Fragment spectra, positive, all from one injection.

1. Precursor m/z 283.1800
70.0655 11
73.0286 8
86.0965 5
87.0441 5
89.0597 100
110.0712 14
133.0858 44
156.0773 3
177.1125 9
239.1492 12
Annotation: Fragments with one fitting formula: 89.0597 C4H9O2+, 73.0286 C3H5O2+, 70.0655 C4H8N+. Often a marker: 89.0597 (polyethylene glycol unit); isomers are possible. Ranked ion formulas (unconfirmed): C10H27N4O3S+, score 0.22. It comes off at 43 s.

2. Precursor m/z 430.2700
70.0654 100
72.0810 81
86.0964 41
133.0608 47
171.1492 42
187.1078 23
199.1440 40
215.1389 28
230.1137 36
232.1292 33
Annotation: Fragments with one fitting formula: 86.0964 C5H12N+, 72.0810 C4H10N+, 70.0654 C4H8N+. Often a marker: 86.0964 (leucine or isoleucine immonium), 70.0654 (proline immonium); isomers are possible. Ranked ion formulas (unconfirmed): C24H36N3O4+, score 0.32. It comes off at 44 s.

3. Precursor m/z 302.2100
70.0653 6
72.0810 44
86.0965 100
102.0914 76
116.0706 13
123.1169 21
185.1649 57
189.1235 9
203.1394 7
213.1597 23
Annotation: Fragments with one fitting formula: 102.0914 C5H12NO+, 86.0965 C5H12N+, 72.0810 C4H10N+. Often a marker: 86.0965 (leucine or isoleucine immonium); isomers are possible. It comes off at 44 s.

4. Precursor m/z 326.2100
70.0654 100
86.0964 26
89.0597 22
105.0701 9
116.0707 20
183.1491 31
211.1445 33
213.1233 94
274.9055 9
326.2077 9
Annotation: Fragments with one fitting formula: 89.0597 C4H9O2+, 86.0964 C5H12N+, 70.0654 C4H8N+. Often a marker: 89.0597 (polyethylene glycol unit), 86.0964 (leucine or isoleucine immonium), 70.0654 (proline immonium); isomers are possible. It comes off at 45 s.

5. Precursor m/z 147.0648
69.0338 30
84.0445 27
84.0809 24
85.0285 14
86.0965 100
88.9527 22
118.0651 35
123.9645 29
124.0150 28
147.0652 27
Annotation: Fragments with one fitting formula: 84.0809 C5H10N+, 84.0445 C4H6NO+, 69.0338 C4H5O+. Often a marker: 84.0809 (lysine or pipecolate immonium), 84.0445 (glutamate or glutamine fragment); isomers are possible. It comes off at 45 s.

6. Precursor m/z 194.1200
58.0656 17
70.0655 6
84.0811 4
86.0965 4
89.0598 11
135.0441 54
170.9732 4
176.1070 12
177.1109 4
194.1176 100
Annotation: Ion C11H16NO2+, likely [M+H]+ of C11H15NO2; structure open. It comes off at 48 s.
Structure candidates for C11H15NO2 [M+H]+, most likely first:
  Butyl 4-aminobenzoate, CCCCOC(=O)c1ccc(N)cc1: 0.20
  pentyl pyridine-4-carboxylate, CCCCCOC(=O)c1ccncc1: 0.04
  not listed: 0.76

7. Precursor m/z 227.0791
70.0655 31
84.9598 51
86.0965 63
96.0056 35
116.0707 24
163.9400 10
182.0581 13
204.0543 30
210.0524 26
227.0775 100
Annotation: Losses from the precursor: NH3 to 210.0524, CH3NO to 182.0581. Fragments with one fitting formula: 116.0707 C5H10NO2+, 86.0965 C5H12N+, 70.0655 C4H8N+. Often a marker: 86.0965 (leucine or isoleucine immonium), 70.0655 (proline immonium); isomers are possible. It comes off at 49 s.

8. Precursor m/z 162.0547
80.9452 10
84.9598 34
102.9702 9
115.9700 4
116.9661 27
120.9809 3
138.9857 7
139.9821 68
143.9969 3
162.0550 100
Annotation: Reads as magnesium adduct ion (MgC3H12N3OS+). It comes off at 51 s.

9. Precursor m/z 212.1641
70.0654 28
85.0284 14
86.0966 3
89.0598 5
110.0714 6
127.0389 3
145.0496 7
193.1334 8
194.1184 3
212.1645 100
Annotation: Ion C12H22NO2+, likely [M+H]+ of C12H21NO2; structure open. It comes off at 51 s.

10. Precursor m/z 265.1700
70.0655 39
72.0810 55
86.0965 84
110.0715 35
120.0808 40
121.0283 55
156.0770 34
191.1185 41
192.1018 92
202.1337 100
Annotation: Fragments with one fitting formula: 120.0808 C8H10N+, 86.0965 C5H12N+, 72.0810 C4H10N+. Often a marker: 120.0808 (phenylalanine immonium), 86.0965 (leucine or isoleucine immonium); isomers are possible. It comes off at 52 s.

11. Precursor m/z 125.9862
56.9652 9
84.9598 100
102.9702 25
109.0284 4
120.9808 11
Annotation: Reads as calcium adduct ion (CaC3H4NO2+). It comes off at 52 s.

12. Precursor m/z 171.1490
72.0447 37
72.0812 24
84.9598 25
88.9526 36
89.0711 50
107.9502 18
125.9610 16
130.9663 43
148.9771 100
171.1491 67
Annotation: Ion formula probably C9H19N2O+. Some main peaks are unassigned, so the spectrum may be mixed. It comes off at 53 s.

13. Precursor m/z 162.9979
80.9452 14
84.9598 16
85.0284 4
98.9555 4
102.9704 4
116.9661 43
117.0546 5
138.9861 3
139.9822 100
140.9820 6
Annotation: Likely inorganic or metal-containing ion. This scan alone may not settle the call. It comes off at 53 s.

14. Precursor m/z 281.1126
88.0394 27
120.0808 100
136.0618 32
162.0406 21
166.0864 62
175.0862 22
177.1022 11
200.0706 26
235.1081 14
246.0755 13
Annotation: Losses from the precursor: H2O + NH3 to 246.0755, CH2O2 to 235.1081. [M+H]+ of C13H16N2O5; probably Asp-Phe, NC(CC(=O)O)C(=O)NC(Cc1ccccc1)C(=O)O or a near isomer. Likely class: Carboxylic acids and derivatives. It comes off at 53 s.
Structure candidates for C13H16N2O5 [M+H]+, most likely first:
  Asp-Phe, NC(CC(=O)O)C(=O)NC(Cc1ccccc1)C(=O)O: 0.80
  not listed: 0.20

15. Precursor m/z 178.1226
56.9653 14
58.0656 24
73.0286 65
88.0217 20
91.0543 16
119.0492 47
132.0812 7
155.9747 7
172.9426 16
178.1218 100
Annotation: Losses from the precursor: C3H9N to 119.0492. Ion formula probably C11H16NO+. It comes off at 54 s.

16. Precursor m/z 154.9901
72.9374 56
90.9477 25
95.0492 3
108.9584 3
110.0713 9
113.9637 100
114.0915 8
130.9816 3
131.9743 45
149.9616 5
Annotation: Likely inorganic or metal-containing ion. It comes off at 54 s.

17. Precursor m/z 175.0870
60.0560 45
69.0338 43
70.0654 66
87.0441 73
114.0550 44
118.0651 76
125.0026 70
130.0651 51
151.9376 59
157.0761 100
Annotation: Losses from the precursor: H2O to 157.0761, CH3NO to 130.0651. The ion is C10H11N2O+. This scan alone may not settle the call. It comes off at 54 s.

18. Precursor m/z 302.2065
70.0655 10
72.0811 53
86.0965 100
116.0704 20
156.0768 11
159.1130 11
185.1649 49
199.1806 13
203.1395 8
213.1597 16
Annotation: [M+H]+ of C14H27N3O4; a weak lead is Ile-Val-Ala, CCC(C)C(N)C(=O)NC(C(=O)NC(C)C(=O)O)C(C)C or something close to it. It comes off at 54 s.
Structure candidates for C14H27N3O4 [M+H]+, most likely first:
  Ile-Val-Ala, CCC(C)C(N)C(=O)NC(C(=O)NC(C)C(=O)O)C(C)C: 0.24
  Val-Ile-Ala, CCC(C)C(NC(=O)C(N)C(C)C)C(=O)NC(C)C(=O)O: 0.04
  Leu-Val-Ala, CC(C)CC(N)C(=O)NC(C(=O)NC(C)C(=O)O)C(C)C: 0.03
  not listed: 0.69

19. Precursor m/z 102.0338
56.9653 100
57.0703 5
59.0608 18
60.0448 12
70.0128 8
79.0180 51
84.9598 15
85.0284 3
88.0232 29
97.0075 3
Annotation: Not annotated. It comes off at 55 s.

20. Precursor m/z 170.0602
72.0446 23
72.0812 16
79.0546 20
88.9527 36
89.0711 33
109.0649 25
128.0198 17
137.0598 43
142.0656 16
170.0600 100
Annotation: Losses from the precursor: CO to 142.0656. The ion is C11H8NO+. This scan alone may not settle the call. It comes off at 55 s.

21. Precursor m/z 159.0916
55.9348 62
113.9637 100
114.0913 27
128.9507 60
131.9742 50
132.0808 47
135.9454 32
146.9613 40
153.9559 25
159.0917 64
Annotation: Losses from the precursor: HCN to 132.0808. Ion formula probably C10H11N2+. Some main peaks are unassigned, so the spectrum may be mixed. It comes off at 56 s.

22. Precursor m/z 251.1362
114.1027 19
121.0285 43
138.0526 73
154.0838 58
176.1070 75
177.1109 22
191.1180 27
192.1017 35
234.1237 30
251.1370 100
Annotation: Ion formula probably C11H20N2NaO3+. Likely class: Carboxylic acids and derivatives. It comes off at 56 s.
Structure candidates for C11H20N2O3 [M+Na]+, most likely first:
  Leucylproline, CC(C)CC(N)C(=O)N1CCCC1C(=O)O: 0.12
  H-Ile-Pro-OH, CCC(C)C(N)C(=O)N1CCCC1C(=O)O: 0.05
  CNC(C(=O)N1CCCC1C(=O)O)C(C)C (in silico): 0.04
  CN(C)CCCC(=O)N1CCCC1C(=O)O (in silico): 0.03
  not listed: 0.76

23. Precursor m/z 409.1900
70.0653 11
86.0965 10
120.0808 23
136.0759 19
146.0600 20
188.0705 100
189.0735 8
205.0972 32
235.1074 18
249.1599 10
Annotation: Fragments with one fitting formula: 136.0759 C8H10NO+, 120.0808 C8H10N+, 70.0653 C4H8N+. Often a marker: 136.0759 (tyrosine immonium), 120.0808 (phenylalanine immonium); isomers are possible. Ranked ion formulas (unconfirmed): C19H29N4O4S+, score 0.22. It comes off at 57 s.

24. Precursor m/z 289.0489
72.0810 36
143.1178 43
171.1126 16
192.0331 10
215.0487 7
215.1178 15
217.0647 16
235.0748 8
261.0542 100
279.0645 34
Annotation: Losses from the precursor: CO to 261.0542. Fragments with one fitting formula: 72.0810 C4H10N+. Ranked ion formulas (unconfirmed): C12H15Cl2N2O2+, score 0.42. It comes off at 57 s.

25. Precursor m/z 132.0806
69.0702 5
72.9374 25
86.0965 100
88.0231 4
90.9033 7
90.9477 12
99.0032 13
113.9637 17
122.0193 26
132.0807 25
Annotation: Ion formula probably C9H10N+. Some main peaks are unassigned, so the spectrum may be mixed. It comes off at 57 s.

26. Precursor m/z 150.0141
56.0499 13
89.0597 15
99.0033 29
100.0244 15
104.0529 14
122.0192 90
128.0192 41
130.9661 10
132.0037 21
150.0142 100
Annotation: Likely inorganic or metal-containing ion. This scan alone may not settle the call. It comes off at 58 s.

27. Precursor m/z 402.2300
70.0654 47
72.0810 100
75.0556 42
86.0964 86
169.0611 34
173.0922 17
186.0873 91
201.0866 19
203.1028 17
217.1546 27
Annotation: Fragments with one fitting formula: 86.0964 C5H12N+, 72.0810 C4H10N+, 70.0654 C4H8N+. Often a marker: 86.0964 (leucine or isoleucine immonium), 70.0654 (proline immonium); isomers are possible. It comes off at 59 s.

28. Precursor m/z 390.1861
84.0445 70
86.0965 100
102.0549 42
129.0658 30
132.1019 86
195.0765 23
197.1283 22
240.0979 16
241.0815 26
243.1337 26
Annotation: [M+H]+ of C16H27N3O8; a weak lead is Glu-Glu-Leu, CC(C)CC(NC(=O)C(CCC(=O)O)NC(=O)C(N)CCC(=O)O)C(=O)O or something close to it. Likely class: Polypeptides. It comes off at 59 s.
Structure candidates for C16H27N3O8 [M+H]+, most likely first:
  Glu-Glu-Leu, CC(C)CC(NC(=O)C(CCC(=O)O)NC(=O)C(N)CCC(=O)O)C(=O)O: 0.34
  Glu-Glu-Ile, CCC(C)C(NC(=O)C(CCC(=O)O)NC(=O)C(N)CCC(=O)O)C(=O)O: 0.10
  not listed: 0.56

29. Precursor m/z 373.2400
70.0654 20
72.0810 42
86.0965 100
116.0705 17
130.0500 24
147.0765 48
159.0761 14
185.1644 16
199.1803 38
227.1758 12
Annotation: Fragments with one fitting formula: 147.0765 C5H11N2O3+, 86.0965 C5H12N+, 72.0810 C4H10N+. Often a marker: 86.0965 (leucine or isoleucine immonium); isomers are possible. It comes off at 60 s.

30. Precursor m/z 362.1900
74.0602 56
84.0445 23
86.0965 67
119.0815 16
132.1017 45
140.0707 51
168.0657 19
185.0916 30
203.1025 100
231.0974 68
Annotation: [M+H]+ of C15H27N3O7; a weak lead is Thr-Glu-Ile, CCC(C)C(NC(=O)C(CCC(=O)O)NC(=O)C(N)C(C)O)C(=O)O or something close to it. Likely class: Polypeptides. It comes off at 60 s.
Structure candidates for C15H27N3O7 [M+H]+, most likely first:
  Thr-Glu-Leu, CC(C)CC(NC(=O)C(CCC(=O)O)NC(=O)C(N)C(C)O)C(=O)O: 0.25
  Thr-Glu-Ile, CCC(C)C(NC(=O)C(CCC(=O)O)NC(=O)C(N)C(C)O)C(=O)O: 0.09
  not listed: 0.66

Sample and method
Source given for the study: environmental samples
Mass spectrometer: Q Exactive
Preparation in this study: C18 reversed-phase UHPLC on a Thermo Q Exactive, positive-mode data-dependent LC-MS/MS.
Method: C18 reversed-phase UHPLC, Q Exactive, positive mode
Title: EMP 500 Metabolomics
Tags: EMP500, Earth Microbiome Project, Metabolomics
